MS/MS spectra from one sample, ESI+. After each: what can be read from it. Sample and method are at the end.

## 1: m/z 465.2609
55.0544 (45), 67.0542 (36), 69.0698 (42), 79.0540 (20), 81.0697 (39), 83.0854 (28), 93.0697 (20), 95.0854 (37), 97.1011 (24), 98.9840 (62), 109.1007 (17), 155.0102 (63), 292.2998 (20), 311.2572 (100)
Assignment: By mass alone: 109.1007 C8H13+, 97.1011 C7H13+, 95.0854 C7H11+, 93.0697 C7H9+, 83.0854 C6H11+, 81.0697 C6H9+, 79.0540 C6H7+, 69.0698 C5H9+, 67.0542 C5H7+, 55.0544 C4H7+. RT 500 s.

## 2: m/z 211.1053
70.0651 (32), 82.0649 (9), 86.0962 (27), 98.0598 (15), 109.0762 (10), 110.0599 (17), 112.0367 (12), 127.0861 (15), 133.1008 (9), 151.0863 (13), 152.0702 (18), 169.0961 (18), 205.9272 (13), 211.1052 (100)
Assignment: By mass alone: 98.0598 C5H8NO+, 86.0962 C5H12N+, 82.0649 C5H8N+, 70.0651 C4H8N+. RT 67 s.

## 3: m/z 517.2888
56.0345 (5), 60.9812 (6), 176.9921 (32, C3H7NaO5P+), 193.8569 (6), 195.0035 (11, C3H9NaO6P+), 251.0285 (18, C6H13NaO7P+), 251.8795 (6), 329.1084 (6), 425.2432 (8), 517.2879 (100, precursor)
Assignment: A weak lead: LPG O-18:2, C24H47O8P, [M+Na]+. RT 439 s.

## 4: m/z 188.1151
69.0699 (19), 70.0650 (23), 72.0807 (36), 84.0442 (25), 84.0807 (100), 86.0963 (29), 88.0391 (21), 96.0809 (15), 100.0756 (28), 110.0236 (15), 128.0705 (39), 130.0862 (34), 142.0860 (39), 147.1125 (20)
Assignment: Composition C9H15N3Na+; not identified further. This ion alone may not settle the call. RT 63 s.

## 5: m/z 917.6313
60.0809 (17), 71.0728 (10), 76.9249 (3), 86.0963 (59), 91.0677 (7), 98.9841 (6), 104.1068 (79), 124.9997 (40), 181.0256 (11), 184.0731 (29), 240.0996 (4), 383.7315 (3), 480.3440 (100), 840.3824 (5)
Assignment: By mass alone: 104.1068 C5H14NO+, 86.0963 C5H12N+, 60.0809 C3H10N+. RT 445 s.

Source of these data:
Source: Mus musculus
Mass spectrometer: Q Exactive
Study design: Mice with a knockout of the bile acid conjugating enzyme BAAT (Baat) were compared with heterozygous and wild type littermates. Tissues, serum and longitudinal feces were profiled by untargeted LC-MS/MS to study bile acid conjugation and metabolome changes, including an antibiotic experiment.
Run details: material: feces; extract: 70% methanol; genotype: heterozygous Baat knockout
Study: BAAT knockout mouse metabolome
